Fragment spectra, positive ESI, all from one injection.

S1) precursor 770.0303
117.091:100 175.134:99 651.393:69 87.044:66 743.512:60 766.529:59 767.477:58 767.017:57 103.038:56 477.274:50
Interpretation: Low-mass fragments fit 103.038 C4H7O3+, 87.044 C4H7O2+. Elutes at 522 s.

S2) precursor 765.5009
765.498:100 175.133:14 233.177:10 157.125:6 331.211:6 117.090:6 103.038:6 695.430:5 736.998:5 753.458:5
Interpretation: Low-mass fragments fit 103.038 C4H7O3+. Elutes at 511 s.

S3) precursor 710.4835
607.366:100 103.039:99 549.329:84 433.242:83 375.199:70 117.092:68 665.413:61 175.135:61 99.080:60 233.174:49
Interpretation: Low-mass fragments fit 117.092 C6H13O2+. Formula candidates: C39H68NO10+, score 0.21. Elutes at 512 s.

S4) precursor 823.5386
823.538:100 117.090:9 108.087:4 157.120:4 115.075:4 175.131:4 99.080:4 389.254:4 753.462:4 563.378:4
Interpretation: No confident match or formula. Elutes at 529 s.

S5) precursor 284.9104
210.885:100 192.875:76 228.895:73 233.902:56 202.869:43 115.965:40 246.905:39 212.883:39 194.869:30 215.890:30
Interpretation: Reads as inorganic or metal-containing ion. (p = 0.80). Elutes at 831 s.

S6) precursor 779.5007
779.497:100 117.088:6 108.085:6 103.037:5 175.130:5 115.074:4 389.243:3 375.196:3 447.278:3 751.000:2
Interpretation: Unknown. Elutes at 532 s.

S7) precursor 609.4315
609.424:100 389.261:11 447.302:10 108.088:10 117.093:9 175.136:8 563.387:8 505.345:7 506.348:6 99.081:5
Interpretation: Neutral losses: C2H6O to 563.387. Low-mass fragments fit 99.081 C6H11O+. Elutes at 608 s.

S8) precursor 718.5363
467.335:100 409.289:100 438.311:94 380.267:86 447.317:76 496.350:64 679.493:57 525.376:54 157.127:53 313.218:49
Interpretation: Tentative composition C39H77NO8P+. A better scan would help confirm this. Elutes at 690 s.

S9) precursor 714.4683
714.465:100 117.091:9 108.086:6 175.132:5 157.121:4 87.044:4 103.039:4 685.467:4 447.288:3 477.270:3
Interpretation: Low-mass fragments fit 117.091 C6H13O2+, 87.044 C4H7O2+. Elutes at 499 s.

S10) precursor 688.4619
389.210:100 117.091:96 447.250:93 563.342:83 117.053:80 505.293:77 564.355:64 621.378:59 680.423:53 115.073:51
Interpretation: Low-mass fragments fit 117.053 C5H9O3+. Elutes at 516 s.

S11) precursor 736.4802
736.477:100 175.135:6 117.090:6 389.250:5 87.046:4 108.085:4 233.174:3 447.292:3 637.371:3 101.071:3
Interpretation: Low-mass fragments fit 101.071 C4H9N2O+. Elutes at 498 s.

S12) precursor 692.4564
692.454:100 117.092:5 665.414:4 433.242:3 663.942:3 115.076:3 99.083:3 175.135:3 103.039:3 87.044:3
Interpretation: Low-mass fragments fit 115.076 C6H11O2+, 103.039 C4H7O3+, 87.044 C4H7O2+. Elutes at 500 s.

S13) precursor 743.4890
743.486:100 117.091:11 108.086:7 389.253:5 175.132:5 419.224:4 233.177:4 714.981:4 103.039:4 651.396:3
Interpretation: Low-mass fragments fit 117.091 C6H13O2+. Elutes at 510 s.

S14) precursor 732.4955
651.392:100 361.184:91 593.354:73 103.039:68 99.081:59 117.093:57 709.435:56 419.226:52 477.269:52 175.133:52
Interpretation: Low-mass fragments fit 103.039 C4H7O3+. Elutes at 509 s.

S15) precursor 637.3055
581.243:100[C29H43O8P2+] 525.180:48[C25H35O8P2+] 582.245:48 393.088:43[C15H23O8P2+] 337.024:42 637.304:35[C33H51O8P2+ (precursor)] 634.424:19 147.117:16[C11H15+] 526.181:15 634.927:12
Interpretation: Tentative composition C33H51O8P2+. (p = 0.58). Elutes at 497 s.
Ranked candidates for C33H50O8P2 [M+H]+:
CC(C)(C)c1ccc(OP2(=O)OCC3(CO2)COP(=O)(Oc2ccc(C(C)(C)C)cc2C(C)(C)C)OC3)c(C(C)(C)C)c1 0.47
none of these 0.53

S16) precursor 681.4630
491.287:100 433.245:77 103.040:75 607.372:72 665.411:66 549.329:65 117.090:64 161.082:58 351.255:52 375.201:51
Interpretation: Not annotated. Elutes at 502 s.

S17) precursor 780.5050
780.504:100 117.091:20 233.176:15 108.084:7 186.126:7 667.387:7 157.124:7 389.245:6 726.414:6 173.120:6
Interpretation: No annotation. Elutes at 494 s.

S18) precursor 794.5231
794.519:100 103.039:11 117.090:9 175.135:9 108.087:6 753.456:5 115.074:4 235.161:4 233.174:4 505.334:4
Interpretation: Low-mass fragments fit 103.039 C4H7O3+. Elutes at 518 s.

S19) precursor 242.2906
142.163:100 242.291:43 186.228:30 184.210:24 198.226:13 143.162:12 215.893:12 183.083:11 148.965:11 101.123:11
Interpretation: Neutral losses: C4H8 to 186.228. Elutes at 754 s.

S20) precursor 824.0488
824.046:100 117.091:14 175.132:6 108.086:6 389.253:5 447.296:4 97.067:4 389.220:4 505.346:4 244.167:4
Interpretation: Unknown. Elutes at 528 s.

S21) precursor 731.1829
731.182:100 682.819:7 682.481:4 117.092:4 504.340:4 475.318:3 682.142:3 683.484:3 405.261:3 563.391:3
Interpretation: Tentative composition C32H36NaO18+. A better scan would help confirm this. Elutes at 642 s.

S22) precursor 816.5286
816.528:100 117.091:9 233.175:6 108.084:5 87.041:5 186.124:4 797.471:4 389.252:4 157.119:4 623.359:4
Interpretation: No confident match or formula. Elutes at 517 s.

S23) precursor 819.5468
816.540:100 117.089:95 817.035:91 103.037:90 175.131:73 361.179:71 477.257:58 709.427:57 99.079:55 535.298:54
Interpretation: Low-mass fragments fit 103.037 C4H7O3+. Elutes at 541 s.

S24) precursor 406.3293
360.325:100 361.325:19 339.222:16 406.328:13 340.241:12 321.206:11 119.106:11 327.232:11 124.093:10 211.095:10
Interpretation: Ion formula C25H44NO3+; adduct and structure open. A better scan would help confirm this. Elutes at 510 s.

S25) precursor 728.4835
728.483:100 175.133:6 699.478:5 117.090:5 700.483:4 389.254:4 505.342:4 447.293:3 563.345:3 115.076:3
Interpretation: Neutral losses: CO to 700.483. Low-mass fragments fit 115.076 C6H11O2+. Elutes at 527 s.

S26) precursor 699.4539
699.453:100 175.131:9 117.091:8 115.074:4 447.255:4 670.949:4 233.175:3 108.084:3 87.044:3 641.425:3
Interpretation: Low-mass fragments fit 87.044 C4H7O2+. Elutes at 515 s.

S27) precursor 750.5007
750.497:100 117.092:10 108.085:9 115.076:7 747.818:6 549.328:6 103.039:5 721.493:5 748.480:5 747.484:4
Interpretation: Low-mass fragments fit 117.092 C6H13O2+, 115.076 C6H11O2+, 103.039 C4H7O3+. Elutes at 521 s.

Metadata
Organism or sample type: Mus musculus
Acquired on: maXis
This injection: treatment: drinking water only (control); method: C18 reverse phase, positive ESI LC-MS/MS; treatment stage: Post-treatment; time: day after treatment: d18; material: feces
